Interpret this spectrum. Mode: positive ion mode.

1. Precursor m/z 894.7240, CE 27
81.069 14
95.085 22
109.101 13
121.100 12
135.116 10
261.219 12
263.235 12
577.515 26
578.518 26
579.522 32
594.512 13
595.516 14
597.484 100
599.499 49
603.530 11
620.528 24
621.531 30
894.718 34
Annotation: Ion formula probably C55H98NaO7+. The spectrum may be mixed. Eluted at 843 s.

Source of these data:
Source: Helicoverpa armigera
Instrument: Thermo Fusion Tribrid Orbitrap
Material: whole larvae
Method: positive mode
Medium: artificial diet
Time: late response (48 h)
Treatment: artificial diet with rCanPI-7 protease inhibitor
Sample metadata: sample source: Late
Data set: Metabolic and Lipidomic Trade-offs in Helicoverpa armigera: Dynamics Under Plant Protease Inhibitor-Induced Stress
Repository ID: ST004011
